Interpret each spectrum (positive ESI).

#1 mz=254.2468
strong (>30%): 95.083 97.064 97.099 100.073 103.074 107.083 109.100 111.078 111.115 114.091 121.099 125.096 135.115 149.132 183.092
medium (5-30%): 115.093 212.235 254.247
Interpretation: Ion formula probably C16H32NO+. RT = 674 s.
Assigned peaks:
- 254.247: C16H32NO+ (precursor)
- 212.235: C14H30N+
- 135.115: C10H15+
- 125.096: C8H13O+
- 121.099: C9H13+
- 114.091: C6H12NO+
- 111.115: C8H15+
- 111.078: C7H11O+
- 109.100: C8H13+
- 107.083: C8H11+
- 100.073: C5H10NO+
- 97.099: C7H13+
- 97.064: C6H9O+
- 95.083: C7H11+

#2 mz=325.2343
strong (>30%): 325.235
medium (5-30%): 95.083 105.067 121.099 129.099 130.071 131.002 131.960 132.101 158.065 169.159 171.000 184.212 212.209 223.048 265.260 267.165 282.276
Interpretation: Ion formula probably C17H34NaO4+. This ion alone may not settle the call. Much of the strong signal is not assigned to this ion. RT = 683 s

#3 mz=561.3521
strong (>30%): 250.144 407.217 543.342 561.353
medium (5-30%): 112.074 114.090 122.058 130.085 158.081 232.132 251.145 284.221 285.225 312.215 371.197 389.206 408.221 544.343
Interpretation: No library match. Formula candidates: C31H49N2O7+ 0.39. Mass differences fit H2O to 543.342. RT = 695 s

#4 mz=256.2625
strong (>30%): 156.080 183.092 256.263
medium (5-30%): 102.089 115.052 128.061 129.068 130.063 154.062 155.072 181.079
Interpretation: Ion formula probably C16H34NO+. A better scan would help confirm this. Much of the strong signal is not assigned to this ion. RT = 733 s

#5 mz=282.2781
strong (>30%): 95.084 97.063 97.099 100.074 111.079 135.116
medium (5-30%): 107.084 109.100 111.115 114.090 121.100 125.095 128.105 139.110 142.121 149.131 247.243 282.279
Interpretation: Ion formula C18H36NO+; adduct and structure open. RT = 745 s.
Assigned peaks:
- 282.279: C18H36NO+ (precursor)
- 149.131: C11H17+
- 142.121: C8H16NO+
- 139.110: C9H15O+
- 135.116: C10H15+
- 128.105: C7H14NO+
- 125.095: C8H13O+
- 121.100: C9H13+
- 114.090: C6H12NO+
- 111.115: C8H15+
- 111.079: C7H11O+
- 109.100: C8H13+
- 107.084: C8H11+
- 100.074: C5H10NO+
- 97.099: C7H13+
- 97.063: C6H9O+
- 95.084: C7H11+

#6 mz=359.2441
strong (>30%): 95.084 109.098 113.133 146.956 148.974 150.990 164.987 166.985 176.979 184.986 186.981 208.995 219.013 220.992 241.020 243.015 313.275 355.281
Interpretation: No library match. No formula scored well. Low-mass fragments fit 113.133 C8H17+. RT = 748 s

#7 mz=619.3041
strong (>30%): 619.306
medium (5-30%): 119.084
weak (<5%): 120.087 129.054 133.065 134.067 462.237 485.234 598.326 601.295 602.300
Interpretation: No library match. Formula candidates: C28H47N2O13+ 0.14. RT = 753 s

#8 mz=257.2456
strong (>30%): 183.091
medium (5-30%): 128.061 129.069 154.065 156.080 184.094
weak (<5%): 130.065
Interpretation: Likely formula C16H32O2 ([M+H]+, ion C16H33O2+). Much of the strong signal is not assigned to this ion. RT = 791 s

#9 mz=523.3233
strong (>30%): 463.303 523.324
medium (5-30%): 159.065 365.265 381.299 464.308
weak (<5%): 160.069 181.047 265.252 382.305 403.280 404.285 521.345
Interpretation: Tentatively 2,3-diacetyloxypropyl 12-acetyloxyoctadecanoate, CCCCCCC(CCCCCCCCCCC(=O)OCC(COC(C)=O)OC(C)=O)OC(C)=O or a related isomer (C27H48O8, [M+Na]+). RT = 807 s.
Assigned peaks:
- 523.324: C27H48NaO8+ (precursor)
- 381.299: C23H41O4+
- 265.252: C18H33O+
- 159.065: C7H11O4+
Structure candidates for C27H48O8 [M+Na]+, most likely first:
- 2,3-diacetyloxypropyl 12-acetyloxyoctadecanoate, CCCCCCC(CCCCCCCCCCC(=O)OCC(COC(C)=O)OC(C)=O)OC(C)=O, p=0.37
- 1,3-diacetyloxypropan-2-yl 12-acetyloxyoctadecanoate, CCCCCCC(CCCCCCCCCCC(=O)OC(COC(C)=O)COC(C)=O)OC(C)=O, p=0.07
- CCCCCCCC(CCCCCCCCCC(=O)OCC(COC(C)=O)OC(C)=O)OC(C)=O, p=0.06
- 2,3-diacetyloxypropyl 3-acetyloxyoctadecanoate, CCCCCCCCCCCCCCCC(CC(=O)OCC(COC(C)=O)OC(C)=O)OC(C)=O, p=0.03
- not listed, p=0.47

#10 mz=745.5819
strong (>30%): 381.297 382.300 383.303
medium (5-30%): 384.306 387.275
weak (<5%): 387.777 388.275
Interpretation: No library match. Formula candidates: C41H82N2O7P+ 0.14. RT = 818 s

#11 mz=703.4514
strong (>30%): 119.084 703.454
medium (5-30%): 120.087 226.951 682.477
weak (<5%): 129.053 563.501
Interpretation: Ion formula probably C42H64NaO7+. This ion alone may not settle the call. RT = 830 s.
Assigned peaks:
- 703.454: C42H64NaO7+ (precursor)
- 129.053: C6H9O3+
- 119.084: C9H11+

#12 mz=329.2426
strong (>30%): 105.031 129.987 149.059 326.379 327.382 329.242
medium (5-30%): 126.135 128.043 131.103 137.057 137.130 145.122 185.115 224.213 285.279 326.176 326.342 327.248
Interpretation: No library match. No formula scored well. RT = 848 s

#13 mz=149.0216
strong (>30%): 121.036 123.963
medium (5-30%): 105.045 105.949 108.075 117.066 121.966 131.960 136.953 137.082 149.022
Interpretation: Ion formula probably C8H5O3+. A better scan would help confirm this. Much of the strong signal is not assigned to this ion. RT = 853 s

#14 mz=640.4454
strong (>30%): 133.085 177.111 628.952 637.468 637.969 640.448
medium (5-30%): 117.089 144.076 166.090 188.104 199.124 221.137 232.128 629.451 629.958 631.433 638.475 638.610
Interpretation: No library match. No formula scored well. RT = 862 s

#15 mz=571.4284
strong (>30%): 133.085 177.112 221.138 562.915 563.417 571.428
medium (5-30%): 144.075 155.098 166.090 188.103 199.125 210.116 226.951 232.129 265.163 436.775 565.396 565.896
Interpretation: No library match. No formula scored well. RT = 865 s

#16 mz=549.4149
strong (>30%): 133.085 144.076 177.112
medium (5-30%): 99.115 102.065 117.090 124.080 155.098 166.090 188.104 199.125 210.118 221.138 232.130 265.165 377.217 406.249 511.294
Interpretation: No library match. No formula scored well. Low-mass fragments fit 99.115 C7H15+. RT = 867 s

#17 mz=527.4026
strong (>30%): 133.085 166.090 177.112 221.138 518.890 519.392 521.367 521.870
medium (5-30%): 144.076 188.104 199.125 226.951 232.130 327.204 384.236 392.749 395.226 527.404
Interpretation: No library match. No formula scored well. RT = 869 s

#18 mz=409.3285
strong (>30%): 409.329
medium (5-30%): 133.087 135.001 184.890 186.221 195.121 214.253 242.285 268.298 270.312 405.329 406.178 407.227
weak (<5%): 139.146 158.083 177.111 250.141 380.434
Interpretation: Ion formula probably C23H46NaO4+. This ion alone may not settle the call. RT = 873 s

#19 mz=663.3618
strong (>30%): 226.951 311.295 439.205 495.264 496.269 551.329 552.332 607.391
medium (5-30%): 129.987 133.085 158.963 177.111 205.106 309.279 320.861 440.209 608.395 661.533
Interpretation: Ion formula probably C32H51N6O9+. The call may need more than this one scan. RT = 880 s.
Assigned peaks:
- 309.279: C20H37O2+

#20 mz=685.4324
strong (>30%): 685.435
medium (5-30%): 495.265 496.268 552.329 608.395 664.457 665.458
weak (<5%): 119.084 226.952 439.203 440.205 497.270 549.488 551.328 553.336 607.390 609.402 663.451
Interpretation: Likely formula C42H63O4P ([M+Na]+, ion C42H63NaO4P+). RT = 887 s.
Assigned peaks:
- 685.435: C42H63NaO4P+ (precursor)
- 551.328: C34H48O4P+
- 495.265: C30H40O4P+
- 439.203: C26H32O4P+
Structure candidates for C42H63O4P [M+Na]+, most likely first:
- Tris(2,4-di-tert-butylphenyl)phosphate, CC(C)(C)c1ccc(OP(=O)(Oc2ccc(C(C)(C)C)cc2C(C)(C)C)Oc2ccc(C(C)(C)C)cc2C(C)(C)C)c(C(C)(C)C)c1, p=0.30
- not listed, p=0.70

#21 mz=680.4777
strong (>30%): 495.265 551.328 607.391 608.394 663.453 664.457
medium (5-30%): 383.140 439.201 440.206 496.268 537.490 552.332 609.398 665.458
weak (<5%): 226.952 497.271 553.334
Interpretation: [M+NH4]+ of C42H63O4P, probably Tris(2,4-di-tert-butylphenyl)phosphate, CC(C)(C)c1ccc(OP(=O)(Oc2ccc(C(C)(C)C)cc2C(C)(C)C)Oc2ccc(C(C)(C)C)cc2C(C)(C)C)c(C(C)(C)C)c1. Class: Organic phosphoric acids and derivatives. RT = 888 s.
Assigned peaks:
- 663.453: C42H64O4P+
- 607.391: C38H56O4P+
- 551.328: C34H48O4P+
- 495.265: C30H40O4P+
- 439.201: C26H32O4P+
- 383.140: C22H24O4P+
Structure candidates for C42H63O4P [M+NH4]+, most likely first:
- Tris(2,4-di-tert-butylphenyl)phosphate, CC(C)(C)c1ccc(OP(=O)(Oc2ccc(C(C)(C)C)cc2C(C)(C)C)Oc2ccc(C(C)(C)C)cc2C(C)(C)C)c(C(C)(C)C)c1, p=0.80
- not listed, p=0.20

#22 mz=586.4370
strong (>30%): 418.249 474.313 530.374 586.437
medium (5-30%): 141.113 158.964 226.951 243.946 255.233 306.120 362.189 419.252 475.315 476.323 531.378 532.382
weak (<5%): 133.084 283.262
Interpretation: Likely formula C36H60NO3P ([M+H]+, ion C36H61NO3P+). Class: Benzene and substituted derivatives. RT = 896 s.
Assigned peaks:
- 586.437: C36H61NO3P+ (precursor)
- 530.374: C32H53NO3P+
- 476.323: C28H47NO3P+
- 474.313: C28H45NO3P+
- 418.249: C24H37NO3P+
- 362.189: C20H29NO3P+
- 306.120: C16H21NO3P+
Structure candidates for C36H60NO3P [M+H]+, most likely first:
- CCCCN(CCCC)P(=O)(Oc1ccc(C(C)(C)C)cc1C(C)(C)C)Oc1ccc(C(C)(C)C)cc1C(C)(C)C (in silico), p=0.11
- CC(C)(C)c1cc(C(C)(C)C)c(OP(N)(=O)Oc2c(C(C)(C)C)cc(C(C)(C)C)cc2C(C)(C)C)c(C(C)(C)C)c1 (in silico), p=0.03
- not listed, p=0.86

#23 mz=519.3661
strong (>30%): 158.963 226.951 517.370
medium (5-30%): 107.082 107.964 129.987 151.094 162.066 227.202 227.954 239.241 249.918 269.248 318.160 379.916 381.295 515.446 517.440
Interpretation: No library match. No formula scored well. RT = 903 s

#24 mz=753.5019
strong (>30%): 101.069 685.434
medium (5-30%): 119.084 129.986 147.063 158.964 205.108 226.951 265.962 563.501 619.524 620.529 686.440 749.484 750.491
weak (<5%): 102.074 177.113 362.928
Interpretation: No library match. No formula scored well. Mass differences fit C5H8 to 685.434. Low-mass fragments fit 101.069 C4H9N2O+. RT = 903 s

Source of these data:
Sample origin: Xenorhabdus
Mass spectrometer: impact
Study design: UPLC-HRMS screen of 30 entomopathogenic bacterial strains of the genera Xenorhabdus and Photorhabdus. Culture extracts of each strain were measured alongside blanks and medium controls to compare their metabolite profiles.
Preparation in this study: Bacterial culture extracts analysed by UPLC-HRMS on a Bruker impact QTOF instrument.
Study: Xenorhabdus Photorhabdus GoetheUni
MassIVE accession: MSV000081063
